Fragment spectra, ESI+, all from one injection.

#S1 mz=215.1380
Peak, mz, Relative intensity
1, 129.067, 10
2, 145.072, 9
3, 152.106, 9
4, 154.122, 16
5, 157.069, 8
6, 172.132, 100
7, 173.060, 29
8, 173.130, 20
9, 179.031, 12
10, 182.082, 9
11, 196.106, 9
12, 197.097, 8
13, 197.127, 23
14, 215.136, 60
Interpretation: Losses from the precursor: H2O to 197.127, HNCO to 172.132. Ranked ion formulas (unconfirmed): C10H19N2O3+ (score 0.86, explains 48%). The first would be C10H18N2O3 as [M+H]+. If C10H19N2O3+: peaks explained: 197.127 C10H17N2O2+, 172.132 C9H18NO2+, 154.122 C9H16NO+, 152.106 C9H14NO+. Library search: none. RT = 153 s

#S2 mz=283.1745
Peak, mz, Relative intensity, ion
1, 89.059, 16, C4H9O2+
2, 133.084, 27, C6H13O3+
3, 134.088, 2, 
4, 143.910, 2, 
5, 177.112, 29, C8H17O4+
6, 185.093, 2, 
7, 195.126, 4, 
8, 221.141, 2, 
9, 225.219, 2, 
10, 239.143, 4, 
11, 261.231, 2, 
12, 265.144, 4, 
13, 281.179, 2, 
14, 283.175, 100, C12H27O7+ (precursor)
Interpretation: [M+H]+ of C12H26O7; best candidate, uncertain: Hexaethylene glycol, OCCOCCOCCOCCOCCOCCO. This scan alone may not settle the call. Estimated probability 0.53. RT = 127 s.
Candidates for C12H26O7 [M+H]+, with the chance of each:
Hexaethylene glycol, OCCOCCOCCOCCOCCOCCO 53%
none of these 47%

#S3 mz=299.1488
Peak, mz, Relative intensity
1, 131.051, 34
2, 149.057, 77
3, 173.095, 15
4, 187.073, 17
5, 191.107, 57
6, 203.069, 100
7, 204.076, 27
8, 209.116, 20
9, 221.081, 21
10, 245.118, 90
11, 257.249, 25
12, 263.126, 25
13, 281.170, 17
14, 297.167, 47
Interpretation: Best ion formula, uncertain: C15H23O6+. This scan alone may not settle the call. RT = 153 s

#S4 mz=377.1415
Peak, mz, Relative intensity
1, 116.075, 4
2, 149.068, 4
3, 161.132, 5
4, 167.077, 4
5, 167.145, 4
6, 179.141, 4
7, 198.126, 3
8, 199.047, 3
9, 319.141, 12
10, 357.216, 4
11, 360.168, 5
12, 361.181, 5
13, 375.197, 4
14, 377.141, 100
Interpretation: Fragments with one fitting formula: 161.132 C12H17+. No confident formula. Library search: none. RT = 142 s

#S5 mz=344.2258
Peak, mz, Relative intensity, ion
1, 89.060, 17, C4H9O2+
2, 132.102, 10, 
3, 163.075, 27, C10H11O2+
4, 164.081, 10, 
5, 164.099, 8, 
6, 177.113, 19, 
7, 185.084, 10, 
8, 187.108, 11, 
9, 197.093, 11, 
10, 214.118, 9, 
11, 327.201, 100, C14H31O8+
12, 328.193, 13, C13H30NO8+
13, 328.211, 10, 
14, 344.228, 29, 
Interpretation: [M+NH4]+ of C14H30O8; best candidate, uncertain: heptaethylene glycol, OCCOCCOCCOCCOCCOCCOCCO. This scan alone may not settle the call. Estimated probability 0.54. RT = 129 s.
Candidates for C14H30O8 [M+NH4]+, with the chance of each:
heptaethylene glycol, OCCOCCOCCOCCOCCOCCOCCO 54%
none of these 46%

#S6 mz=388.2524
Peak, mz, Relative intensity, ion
1, 86.096, 4, 
2, 91.074, 5, C4H11O2+ (piece *CCOCCO)
3, 133.086, 5, C6H13O3+ (piece *CCOCCOCCO)
4, 168.082, 5, 
5, 177.107, 5, 
6, 181.053, 4, 
7, 189.134, 5, 
8, 207.136, 15, C13H19O2+
9, 327.217, 4, 
10, 341.143, 4, 
11, 371.229, 100, C16H35O9+
12, 372.224, 4, C15H34NO9+
13, 386.176, 5, 
14, 388.254, 20, C16H38NO9+ (precursor)
Interpretation: [M+NH4]+ of C16H34O9, probably Octaethylene glycol, OCCOCCOCCOCCOCCOCCOCCOCCO. This scan alone may not settle the call. Estimated probability 0.74. RT = 136 s.
Candidates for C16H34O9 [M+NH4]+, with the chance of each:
Octaethylene glycol, OCCOCCOCCOCCOCCOCCOCCOCCO 74%
none of these 26%

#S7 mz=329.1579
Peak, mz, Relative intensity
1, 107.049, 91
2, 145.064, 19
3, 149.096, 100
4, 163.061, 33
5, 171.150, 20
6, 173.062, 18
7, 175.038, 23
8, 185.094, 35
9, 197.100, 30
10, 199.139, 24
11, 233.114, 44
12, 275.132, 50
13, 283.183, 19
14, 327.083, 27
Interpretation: Best ion formula, uncertain: C16H25O7+. Some main peaks are unassigned, so the spectrum may be mixed. RT = 148 s

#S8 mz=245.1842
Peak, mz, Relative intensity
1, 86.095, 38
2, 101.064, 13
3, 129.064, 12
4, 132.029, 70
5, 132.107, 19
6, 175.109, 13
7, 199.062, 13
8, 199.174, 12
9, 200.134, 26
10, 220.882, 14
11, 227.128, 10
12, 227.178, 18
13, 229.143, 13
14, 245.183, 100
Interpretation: Ion formula C12H25N2O3+; adduct and structure open. This scan alone may not settle the call. Some main peaks are unassigned, so the spectrum may be mixed. RT = 124 s

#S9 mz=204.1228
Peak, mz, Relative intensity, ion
1, 86.094, 2, 
2, 132.104, 9, 
3, 133.104, 2, 
4, 141.095, 3, 
5, 158.117, 100, C8H16NO2+
6, 159.120, 6, 
7, 160.117, 2, 
8, 173.059, 2, 
9, 177.125, 2, 
10, 186.110, 20, C9H16NO3+
11, 187.116, 3, 
12, 204.124, 40, C9H18NO4+ (precursor)
Interpretation: Ion formula C9H18NO4+; adduct and structure open. This scan alone may not settle the call. Estimated probability 0.97. RT = 155 s

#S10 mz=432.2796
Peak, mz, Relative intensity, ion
1, 102.058, 9, 
2, 133.088, 19, 
3, 159.115, 8, C12H15+
4, 178.113, 12, 
5, 221.138, 7, C10H21O5+ (piece *CCOCCOCCOCCOCCO)
6, 227.102, 7, 
7, 239.060, 7, 
8, 252.129, 14, 
9, 268.190, 7, C15H26NO3+
10, 353.208, 7, 
11, 395.025, 7, 
12, 415.251, 100, C18H39O10+
13, 416.251, 15, C17H38NO10+
14, 432.279, 57, C18H42NO10+ (precursor)
Interpretation: [M+NH4]+ of C18H38O10, probably Nonaethylene glycol, OCCOCCOCCOCCOCCOCCOCCOCCOCCO. This scan alone may not settle the call. Estimated probability 0.81. RT = 139 s.
Candidates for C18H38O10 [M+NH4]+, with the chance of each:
Nonaethylene glycol, OCCOCCOCCOCCOCCOCCOCCOCCOCCO 81%
none of these 19%

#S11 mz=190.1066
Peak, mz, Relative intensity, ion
1, 118.086, 14, C5H12NO2+
2, 138.102, 3, 
3, 144.102, 100, C7H14NO2+
4, 145.105, 11, 
5, 160.055, 3, 
6, 172.099, 26, 
7, 172.130, 5, 
8, 173.052, 5, 
9, 173.096, 3, 
10, 173.128, 5, 
11, 190.107, 76, C8H16NO4+ (precursor)
Interpretation: Ion formula C8H16NO4+; adduct and structure open. This scan alone may not settle the call. Estimated probability 0.98. RT = 124 s

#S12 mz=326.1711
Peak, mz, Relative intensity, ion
1, 89.061, 3, 
2, 106.048, 4, C3H8NO3+
3, 133.088, 4, 
4, 177.111, 8, C8H17O4+
5, 199.060, 4, C9H11O5+
6, 246.021, 3, 
7, 253.153, 4, C13H21N2O3+
8, 262.152, 6, 
9, 263.139, 3, C14H19N2O3+
10, 263.169, 5, 
11, 265.152, 8, C14H21N2O3+
12, 280.165, 76, C14H22N3O3+
13, 307.187, 4, 
14, 326.171, 100, C15H24N3O5+ (precursor)
Interpretation: C15H24N3O5+; most likely C15H23N3O5 as [M+H]+. No structure assigned. This scan alone may not settle the call. Estimated probability 0.75. RT = 122 s.
Candidates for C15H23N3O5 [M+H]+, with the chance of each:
O=C(O)CCCCCCCC(=O)NC(Cc1cnc[nH]1)C(=O)O (in silico) 14%
none of these 86%

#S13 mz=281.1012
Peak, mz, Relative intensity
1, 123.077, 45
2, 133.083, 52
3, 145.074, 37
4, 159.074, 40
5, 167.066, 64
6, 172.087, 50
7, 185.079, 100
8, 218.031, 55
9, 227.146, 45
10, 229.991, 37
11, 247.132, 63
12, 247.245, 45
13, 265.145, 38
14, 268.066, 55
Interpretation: Best ion formula, uncertain: C14H17O6+. This scan alone may not settle the call. Some main peaks are unassigned, so the spectrum may be mixed. RT = 137 s

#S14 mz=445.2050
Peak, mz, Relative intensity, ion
1, 103.042, 3, 
2, 111.042, 2, 
3, 159.119, 3, 
4, 175.072, 5, 
5, 193.089, 7, 
6, 199.107, 2, 
7, 201.125, 3, 
8, 217.121, 3, 
9, 235.138, 4, 
10, 247.134, 18, C15H19O3+
11, 265.143, 100, C15H21O4+
12, 266.146, 19, 
13, 283.158, 3, 
14, 429.229, 10, 
Interpretation: C21H33O10+; most likely C21H32O10 as [M+H]+. No structure assigned. This scan alone may not settle the call. Estimated probability 0.78. RT = 150 s.
Candidates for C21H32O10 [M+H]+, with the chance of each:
dihydrophaseic acid 4-O-glucoside, CC(C=CC1(O)C2(C)COC1(C)CC(OC1OC(CO)C(O)C(O)C1O)C2)=CC(=O)O 38%
none of these 62%

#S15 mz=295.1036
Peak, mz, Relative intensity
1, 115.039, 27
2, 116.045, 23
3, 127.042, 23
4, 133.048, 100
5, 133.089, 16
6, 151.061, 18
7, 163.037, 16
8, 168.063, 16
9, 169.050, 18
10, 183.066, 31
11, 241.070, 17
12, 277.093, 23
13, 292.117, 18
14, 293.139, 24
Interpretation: Ion formula C11H19O9+; adduct and structure open. This scan alone may not settle the call. RT = 153 s

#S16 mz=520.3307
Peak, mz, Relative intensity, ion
1, 89.063, 14, 
2, 133.082, 14, 
3, 177.112, 14, C8H17O4+ (piece *CCOCCOCCOCCO)
4, 181.050, 4, C9H9O4+
5, 182.053, 6, 
6, 221.136, 9, C10H21O5+ (piece *CCOCCOCCOCCOCCO)
7, 259.082, 4, 
8, 289.205, 4, 
9, 371.222, 4, 
10, 397.246, 4, 
11, 462.150, 6, 
12, 503.305, 47, C22H47O12+
13, 504.308, 17, 
14, 520.335, 100, C22H50NO12+ (precursor)
Interpretation: [M+NH4]+ of C22H46O12, probably undecaethylene glycol, OCCOCCOCCOCCOCCOCCOCCOCCOCCOCCOCCO. This scan alone may not settle the call. Estimated probability 0.85. RT = 151 s.
Candidates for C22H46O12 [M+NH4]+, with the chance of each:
undecaethylene glycol, OCCOCCOCCOCCOCCOCCOCCOCCOCCOCCOCCO 85%
none of these 15%

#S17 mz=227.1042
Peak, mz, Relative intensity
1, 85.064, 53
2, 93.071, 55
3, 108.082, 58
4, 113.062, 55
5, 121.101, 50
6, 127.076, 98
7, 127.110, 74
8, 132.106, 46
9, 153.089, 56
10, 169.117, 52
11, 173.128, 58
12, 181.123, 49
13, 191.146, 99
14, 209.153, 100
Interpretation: Fragments with one fitting formula: 127.076 C7H11O2+, 121.101 C9H13+, 108.082 C7H10N+. No confident formula. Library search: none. RT = 155 s

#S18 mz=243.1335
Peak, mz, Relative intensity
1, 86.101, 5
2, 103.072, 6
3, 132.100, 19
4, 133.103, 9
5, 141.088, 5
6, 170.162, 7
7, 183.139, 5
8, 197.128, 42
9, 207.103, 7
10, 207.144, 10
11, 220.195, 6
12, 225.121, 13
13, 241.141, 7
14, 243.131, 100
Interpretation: C11H19N2O4+; most likely C11H18N2O4 as [M+H]+. No structure assigned. RT = 142 s

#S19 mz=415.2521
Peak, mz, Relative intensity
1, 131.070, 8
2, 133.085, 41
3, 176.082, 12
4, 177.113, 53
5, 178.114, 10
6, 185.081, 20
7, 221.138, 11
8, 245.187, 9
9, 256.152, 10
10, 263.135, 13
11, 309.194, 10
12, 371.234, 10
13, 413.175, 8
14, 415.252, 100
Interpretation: [M+H]+ of C18H38O10, probably Nonaethylene glycol, OCCOCCOCCOCCOCCOCCOCCOCCOCCO. RT = 135 s

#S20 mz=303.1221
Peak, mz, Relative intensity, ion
1, 86.096, 7, 
2, 94.034, 5, 
3, 120.066, 5, 
4, 137.060, 100, C8H9O2+
5, 138.061, 12, 
6, 155.080, 7, 
7, 167.068, 5, 
8, 171.114, 8, 
9, 199.080, 6, 
10, 205.098, 5, 
11, 213.086, 6, 
12, 239.060, 5, 
13, 241.083, 8, C15H13O3+
14, 273.112, 10, C16H17O4+
Interpretation: C17H19O5+; most likely C17H18O5 as [M+H]+. No structure assigned. Estimated probability 0.85. RT = 131 s

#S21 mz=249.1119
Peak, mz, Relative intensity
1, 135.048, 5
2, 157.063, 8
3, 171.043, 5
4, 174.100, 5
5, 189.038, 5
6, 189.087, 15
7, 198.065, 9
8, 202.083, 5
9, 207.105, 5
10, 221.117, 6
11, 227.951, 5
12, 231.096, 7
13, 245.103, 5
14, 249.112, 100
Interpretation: Best ion formula, uncertain: C14H17O4+. RT = 149 s

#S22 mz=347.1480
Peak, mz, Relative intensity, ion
1, 167.068, 21, 
2, 181.088, 26, 
3, 211.075, 100, C14H11O2+
4, 212.075, 21, 
5, 225.087, 13, 
6, 251.113, 17, 
7, 253.084, 27, C16H13O3+
8, 257.097, 12, 
9, 275.106, 25, C19H15O2+
10, 293.117, 42, C19H17O3+
11, 297.114, 12, 
12, 311.126, 41, C19H19O4+
13, 312.130, 16, 
14, 329.135, 14, C19H21O5+
Interpretation: C19H23O6+; most likely C19H22O6 as [M+H]+. No structure assigned. Estimated probability 0.74. RT = 148 s

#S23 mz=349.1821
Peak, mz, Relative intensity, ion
1, 153.054, 2, C8H9O3+
2, 170.059, 2, 
3, 185.080, 40, C9H13O4+
4, 186.083, 10, 
5, 187.082, 1, 
6, 311.128, 1, 
7, 334.128, 1, 
8, 347.189, 1, 
9, 349.183, 100, C14H30NaO8+ (precursor)
Interpretation: [M+Na]+ of C14H30O8; best candidate, uncertain: heptaethylene glycol, OCCOCCOCCOCCOCCOCCOCCO. Another ion of the same compound would help confirm this. Estimated probability 0.60. RT = 131 s

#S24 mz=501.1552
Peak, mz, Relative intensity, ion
1, 133.085, 5, C6H13O3+
2, 137.059, 3, C8H9O2+
3, 147.077, 3, C8H12NaO+
4, 177.110, 5, C8H17O4+
5, 185.082, 4, 
6, 203.136, 4, 
7, 221.136, 8, C10H21O5+
8, 258.095, 3, 
9, 272.101, 7, 
10, 283.143, 5, 
11, 283.184, 4, 
12, 293.166, 3, 
13, 499.216, 4, 
14, 501.156, 100, C20H30NaO13+ (precursor)
Interpretation: Best ion formula, uncertain: C20H30NaO13+. This scan alone may not settle the call. Estimated probability 0.72. RT = 132 s

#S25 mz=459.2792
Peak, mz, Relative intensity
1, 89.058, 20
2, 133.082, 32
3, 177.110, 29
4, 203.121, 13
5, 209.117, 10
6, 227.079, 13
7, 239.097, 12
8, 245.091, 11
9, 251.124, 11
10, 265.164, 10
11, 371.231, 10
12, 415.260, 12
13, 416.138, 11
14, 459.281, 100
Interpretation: Ion formula C20H43O11+; adduct and structure open. This scan alone may not settle the call. Some main peaks are unassigned, so the spectrum may be mixed. RT = 141 s

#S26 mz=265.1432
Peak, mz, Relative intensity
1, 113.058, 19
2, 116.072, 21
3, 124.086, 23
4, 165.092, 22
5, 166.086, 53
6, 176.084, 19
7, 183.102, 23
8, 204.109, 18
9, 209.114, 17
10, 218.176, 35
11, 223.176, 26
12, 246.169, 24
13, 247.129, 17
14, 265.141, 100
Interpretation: C15H21O4+; most likely C15H20O4 as [M+H]+. No structure assigned. RT = 126 s

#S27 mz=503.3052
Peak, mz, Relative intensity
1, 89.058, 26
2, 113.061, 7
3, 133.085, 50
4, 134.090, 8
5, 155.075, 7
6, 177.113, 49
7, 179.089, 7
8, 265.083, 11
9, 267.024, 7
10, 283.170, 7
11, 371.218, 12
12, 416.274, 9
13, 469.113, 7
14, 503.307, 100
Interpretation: Ion formula C22H47O12+; adduct and structure open. This scan alone may not settle the call. RT = 147 s

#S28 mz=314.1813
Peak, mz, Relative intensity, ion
1, 103.038, 20, C4H7O3+
2, 105.034, 19, C7H5O+
3, 110.993, 8, 
4, 143.126, 8, 
5, 149.061, 47, 
6, 149.131, 8, C11H17+
7, 165.114, 12, 
8, 177.112, 14, C8H17O4+
9, 184.096, 8, C9H14NO3+
10, 193.082, 8, 
11, 269.151, 12, 
12, 297.154, 100, C12H25O8+
13, 298.163, 16, 
14, 301.154, 8, 
Interpretation: C12H28NO8+; most likely C12H24O8 as [M+NH4]+. No structure assigned. This scan alone may not settle the call. Estimated probability 0.89. RT = 126 s

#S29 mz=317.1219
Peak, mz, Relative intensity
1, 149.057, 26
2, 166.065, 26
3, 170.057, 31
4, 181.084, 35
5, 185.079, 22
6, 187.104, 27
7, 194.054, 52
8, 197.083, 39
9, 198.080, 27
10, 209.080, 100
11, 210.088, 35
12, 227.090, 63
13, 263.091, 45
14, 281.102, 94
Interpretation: Best ion formula, uncertain: C14H21O8+. RT = 132 s

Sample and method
Source: Homo sapiens
Mass spectrometer: maXis
Preparation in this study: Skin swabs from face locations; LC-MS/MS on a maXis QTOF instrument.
Material: facial skin swab
Time: day 1, 8 hours after first use
Treatment: Colgate facial cleanser
Dataset: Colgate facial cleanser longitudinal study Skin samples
